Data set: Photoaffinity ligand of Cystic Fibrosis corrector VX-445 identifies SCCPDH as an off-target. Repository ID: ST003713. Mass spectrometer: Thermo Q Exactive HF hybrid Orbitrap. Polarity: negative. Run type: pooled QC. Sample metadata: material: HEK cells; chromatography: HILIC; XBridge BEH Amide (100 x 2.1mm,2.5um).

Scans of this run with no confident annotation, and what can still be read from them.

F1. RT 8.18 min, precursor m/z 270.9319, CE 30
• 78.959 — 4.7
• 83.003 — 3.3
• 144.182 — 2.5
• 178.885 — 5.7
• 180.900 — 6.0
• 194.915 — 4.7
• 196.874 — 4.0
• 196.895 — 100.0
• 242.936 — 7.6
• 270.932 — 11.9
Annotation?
Reads as inorganic or metal-containing ion.

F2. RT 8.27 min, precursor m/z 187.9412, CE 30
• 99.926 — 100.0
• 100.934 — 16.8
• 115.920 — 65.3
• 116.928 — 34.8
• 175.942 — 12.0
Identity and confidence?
Reads as inorganic or metal-containing ion.

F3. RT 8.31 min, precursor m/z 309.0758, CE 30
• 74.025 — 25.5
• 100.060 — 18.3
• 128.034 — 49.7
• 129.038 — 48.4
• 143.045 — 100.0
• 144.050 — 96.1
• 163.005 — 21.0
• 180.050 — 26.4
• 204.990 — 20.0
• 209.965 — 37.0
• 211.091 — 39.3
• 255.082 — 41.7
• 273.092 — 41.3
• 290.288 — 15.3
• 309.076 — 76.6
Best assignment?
Likely gamma-Glutamylcysteine, NC(CCC(=O)NC(CS)C(=O)O)C(=O)O (C8H14N2O5S, [M+CH3COO]-). Likely class: Carboxylic acids and derivatives. This ion alone may not settle the call.
Peak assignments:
- 309.076 C10H17N2O7S- precursor
- 163.005 C5H7O4S-
- 144.050 C6H10NOS-
- 143.045 C5H7N2O3- (*NC(=O)CCC(N)C(=O)O)
- 129.038 C6H9OS-
- 128.034 C5H6NO3- (*C(=O)CCC(N)C(=O)O)
- 74.025 C2H4NO2- glycinate

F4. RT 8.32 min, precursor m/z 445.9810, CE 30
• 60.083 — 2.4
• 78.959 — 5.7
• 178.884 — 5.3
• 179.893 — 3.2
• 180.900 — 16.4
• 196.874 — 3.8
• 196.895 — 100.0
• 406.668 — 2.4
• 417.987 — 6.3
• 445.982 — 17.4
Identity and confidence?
Reads as inorganic or metal-containing ion.

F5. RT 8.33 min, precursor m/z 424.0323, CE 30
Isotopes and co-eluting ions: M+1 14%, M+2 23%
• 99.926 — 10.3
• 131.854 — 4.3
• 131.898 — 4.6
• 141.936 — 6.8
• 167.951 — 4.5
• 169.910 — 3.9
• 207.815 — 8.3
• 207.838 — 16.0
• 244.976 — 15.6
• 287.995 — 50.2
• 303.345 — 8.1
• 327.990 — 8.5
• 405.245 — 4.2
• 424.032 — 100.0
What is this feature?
Reads as inorganic or metal-containing ion.

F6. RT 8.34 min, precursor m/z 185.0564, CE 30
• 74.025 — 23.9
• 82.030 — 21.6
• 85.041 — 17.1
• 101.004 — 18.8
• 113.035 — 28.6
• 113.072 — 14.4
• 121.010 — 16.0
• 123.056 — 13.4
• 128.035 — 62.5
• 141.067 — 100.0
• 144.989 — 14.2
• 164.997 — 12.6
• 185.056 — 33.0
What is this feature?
Tentatively Pyroglutamylglycine, O=C(O)CNC(=O)C1CCC(O)=N1 or a related isomer (C7H10N2O4, [M-H]-). Likely class: Carboxylic acids and derivatives.
Structure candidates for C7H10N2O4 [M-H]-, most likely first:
- 0.31 Pyroglutamylglycine, O=C(O)CNC(=O)C1CCC(O)=N1
- 0.07 NCC(=O)N1C(=O)CCC1C(=O)O (in silico)
- 0.06 O=C(O)CCC1NC(=O)CNC1=O
- 0.56 none of these
Peak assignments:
- 185.056 C7H9N2O4- precursor
- 141.067 C6H9N2O2- (loss of CO2)
- 128.035 C5H6NO3- (loss of C2H3NO)
- 123.056 C6H7N2O- (loss of CH2O3)
- 113.072 C5H9N2O- (loss of C2O3)
- 113.035 C4H5N2O2- (loss of C3H4O2)
- 85.041 C3H5N2O-
- 82.030 C4H4NO-
- 74.025 C2H4NO2-

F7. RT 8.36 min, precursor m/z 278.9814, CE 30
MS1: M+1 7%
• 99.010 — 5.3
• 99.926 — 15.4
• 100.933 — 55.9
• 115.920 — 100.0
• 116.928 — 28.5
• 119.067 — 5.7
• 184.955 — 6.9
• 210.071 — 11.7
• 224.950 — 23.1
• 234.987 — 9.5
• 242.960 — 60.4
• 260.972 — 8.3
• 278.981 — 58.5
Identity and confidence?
Reads as inorganic or metal-containing ion.

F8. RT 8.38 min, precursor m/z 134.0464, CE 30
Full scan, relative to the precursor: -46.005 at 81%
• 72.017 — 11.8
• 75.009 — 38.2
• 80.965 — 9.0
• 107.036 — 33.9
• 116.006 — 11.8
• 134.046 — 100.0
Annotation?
The ion is C5H4N5-.

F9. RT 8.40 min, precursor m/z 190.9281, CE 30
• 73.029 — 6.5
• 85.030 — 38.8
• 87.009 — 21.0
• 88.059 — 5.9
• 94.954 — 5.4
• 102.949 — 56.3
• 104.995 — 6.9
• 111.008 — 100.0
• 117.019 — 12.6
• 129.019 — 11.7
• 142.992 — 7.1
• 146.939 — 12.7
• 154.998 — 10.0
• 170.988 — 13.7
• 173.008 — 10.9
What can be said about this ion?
No formula scored well. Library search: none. The spectrum may be mixed.

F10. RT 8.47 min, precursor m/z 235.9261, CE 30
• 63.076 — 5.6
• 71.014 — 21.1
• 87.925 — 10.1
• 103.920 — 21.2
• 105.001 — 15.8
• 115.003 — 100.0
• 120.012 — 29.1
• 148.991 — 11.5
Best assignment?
No formula scored well. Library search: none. The spectrum may be mixed.

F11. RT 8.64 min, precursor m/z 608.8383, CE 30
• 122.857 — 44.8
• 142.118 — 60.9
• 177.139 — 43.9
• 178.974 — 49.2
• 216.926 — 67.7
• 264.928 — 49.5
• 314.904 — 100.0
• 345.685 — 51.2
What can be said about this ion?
Reads as inorganic or metal-containing ion.

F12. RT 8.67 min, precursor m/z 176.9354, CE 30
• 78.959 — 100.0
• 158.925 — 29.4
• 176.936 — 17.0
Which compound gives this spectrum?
Reads as inorganic or metal-containing ion. A better scan would help confirm this.

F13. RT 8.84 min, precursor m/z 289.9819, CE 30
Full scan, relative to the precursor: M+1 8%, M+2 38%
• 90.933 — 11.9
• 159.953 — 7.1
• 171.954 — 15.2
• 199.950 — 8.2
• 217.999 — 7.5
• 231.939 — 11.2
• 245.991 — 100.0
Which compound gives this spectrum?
Precursor loses CO2 to 245.991. Tentative formulas, best first: C10H10BrFNO3- 0.25. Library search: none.

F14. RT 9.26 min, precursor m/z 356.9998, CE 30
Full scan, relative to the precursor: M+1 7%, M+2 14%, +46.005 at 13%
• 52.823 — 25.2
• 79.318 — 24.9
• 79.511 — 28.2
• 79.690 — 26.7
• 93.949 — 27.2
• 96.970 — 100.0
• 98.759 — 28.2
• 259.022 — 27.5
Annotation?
The ion is C6H15O13P2-. A better scan would help confirm this. Much of the strong signal is not assigned to this ion.

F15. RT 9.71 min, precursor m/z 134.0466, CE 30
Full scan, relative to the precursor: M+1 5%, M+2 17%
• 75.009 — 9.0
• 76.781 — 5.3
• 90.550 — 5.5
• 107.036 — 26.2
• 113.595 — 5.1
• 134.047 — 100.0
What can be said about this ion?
C5H4N5-; most likely C5H5N5 as [M-H]-. No structure assigned.
Structure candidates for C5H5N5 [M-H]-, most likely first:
- 0.30 Adenine, Nc1nc[nH]c2ncnc1-2
- 0.70 none of these
Peak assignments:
- 134.047 C5H4N5- precursor
- 107.036 C4H3N4- (loss of HCN)

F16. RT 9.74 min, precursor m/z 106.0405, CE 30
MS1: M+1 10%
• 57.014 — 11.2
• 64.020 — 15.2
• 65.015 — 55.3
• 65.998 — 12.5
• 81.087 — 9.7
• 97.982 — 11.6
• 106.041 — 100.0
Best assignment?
C5H4N3-; most likely C5H5N3 as [M-H]-. No structure assigned. A better scan would help confirm this.
Structure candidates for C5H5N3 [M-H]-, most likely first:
- 0.11 2-(1-aminoethylidene)propanedinitrile, CC(N)=C(C#N)C#N
- 0.03 5-methyl-1H-imidazole-4-carbonitrile, Cc1[nH]cnc1C#N
- 0.86 none of these
Peak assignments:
- 106.041 C5H4N3- precursor
- 65.015 C3HN2- (loss of C2H3N)
- 64.020 C4H2N- (loss of CH2N2)

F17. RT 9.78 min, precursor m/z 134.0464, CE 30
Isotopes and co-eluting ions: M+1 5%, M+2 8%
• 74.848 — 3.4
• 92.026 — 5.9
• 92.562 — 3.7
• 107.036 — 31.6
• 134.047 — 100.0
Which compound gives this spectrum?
C5H4N5-; most likely C5H5N5 as [M-H]-. No structure assigned. A better scan would help confirm this.
Structure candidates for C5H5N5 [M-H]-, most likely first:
- 0.43 Adenine, Nc1nc[nH]c2ncnc1-2
- 0.10 1H-Pyrazolo[3,4-d]pyrimidin-4-amine, Nc1ncnc2[nH]ncc12
- 0.03 4-amino-1H-imidazole-5-carboximidoyl isocyanide, [C-]#[N+]C(=N)c1[nH]cnc1N
- 0.44 none of these
Peak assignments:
- 134.047 C5H4N5- precursor
- 107.036 C4H3N4- (loss of HCN)
- 92.026 C4H2N3- (loss of CH2N2)

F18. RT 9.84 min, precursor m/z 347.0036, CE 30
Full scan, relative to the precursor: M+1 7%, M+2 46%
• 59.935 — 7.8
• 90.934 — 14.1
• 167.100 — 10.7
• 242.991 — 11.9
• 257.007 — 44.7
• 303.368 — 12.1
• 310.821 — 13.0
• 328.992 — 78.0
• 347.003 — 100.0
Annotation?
Precursor loses H2O to 328.992. Tentative formulas, best first: C8H12O13P- 0.65; C10H8ClN4O8- 0.26. Top candidate: [M-H]- of C8H13O13P. If C8H12O13P-: fragments: 328.992 C8H10O12P-, 257.007 C6H10O9P-, 242.991 C5H8O9P-. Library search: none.

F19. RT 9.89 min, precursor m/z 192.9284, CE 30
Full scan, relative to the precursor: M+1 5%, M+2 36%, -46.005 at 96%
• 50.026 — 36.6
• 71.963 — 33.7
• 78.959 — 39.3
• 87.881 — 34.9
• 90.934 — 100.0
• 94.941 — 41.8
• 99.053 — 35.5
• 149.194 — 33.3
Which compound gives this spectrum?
Reads as inorganic or metal-containing ion.

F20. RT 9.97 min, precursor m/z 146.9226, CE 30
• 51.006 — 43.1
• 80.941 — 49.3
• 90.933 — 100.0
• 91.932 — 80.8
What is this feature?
Reads as inorganic or metal-containing ion. The spectrum may be mixed.

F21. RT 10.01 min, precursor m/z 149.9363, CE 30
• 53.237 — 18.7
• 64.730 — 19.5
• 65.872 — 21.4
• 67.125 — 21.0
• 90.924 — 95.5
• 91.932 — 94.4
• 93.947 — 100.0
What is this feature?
Reads as inorganic or metal-containing ion.

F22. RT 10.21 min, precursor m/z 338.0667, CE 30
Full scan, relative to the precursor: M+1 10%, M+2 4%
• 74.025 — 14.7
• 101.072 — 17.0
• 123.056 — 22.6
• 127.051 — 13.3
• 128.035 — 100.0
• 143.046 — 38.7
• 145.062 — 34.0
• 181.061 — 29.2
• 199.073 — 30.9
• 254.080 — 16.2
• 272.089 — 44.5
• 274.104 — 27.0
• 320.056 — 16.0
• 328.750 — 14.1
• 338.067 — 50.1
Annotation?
[M-H]- of C10H17N3O8S; probably NC(CCC(=O)NC(CS(=O)O)C(=O)NCC(=O)O)C(=O)O or a near isomer. Likely class: Carboxylic acids and derivatives.
Structure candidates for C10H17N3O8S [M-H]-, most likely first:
- 0.73 NC(CCC(=O)NC(CS(=O)O)C(=O)NCC(=O)O)C(=O)O
- 0.27 none of these
Peak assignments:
- 338.067 C10H16N3O8S- precursor
- 320.056 C10H14N3O7S- (loss of H2O)
- 274.104 C10H16N3O6- (loss of O2S)
- 272.089 C10H14N3O6- (loss of H2O2S)
- 199.073 C8H11N2O4-
- 181.061 C8H9N2O3-
- 145.062 C5H9N2O3-
- 143.046 C5H7N2O3-
- 128.035 C5H6NO3-
- 127.051 C5H7N2O2-
- 123.056 C6H7N2O-
- 101.072 C4H9N2O-
- 74.025 C2H4NO2-

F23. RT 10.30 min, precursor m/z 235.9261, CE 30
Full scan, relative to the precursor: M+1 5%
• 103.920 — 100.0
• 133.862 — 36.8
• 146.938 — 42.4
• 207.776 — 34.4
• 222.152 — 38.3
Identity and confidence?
Reads as inorganic or metal-containing ion.

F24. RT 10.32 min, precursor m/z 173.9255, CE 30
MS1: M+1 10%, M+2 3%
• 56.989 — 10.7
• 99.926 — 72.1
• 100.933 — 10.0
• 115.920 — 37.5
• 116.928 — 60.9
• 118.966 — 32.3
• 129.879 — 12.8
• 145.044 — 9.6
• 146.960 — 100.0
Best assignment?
Reads as inorganic or metal-containing ion.

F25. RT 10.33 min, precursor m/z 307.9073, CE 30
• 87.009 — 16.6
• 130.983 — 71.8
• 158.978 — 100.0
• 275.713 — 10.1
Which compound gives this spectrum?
Reads as inorganic or metal-containing ion.
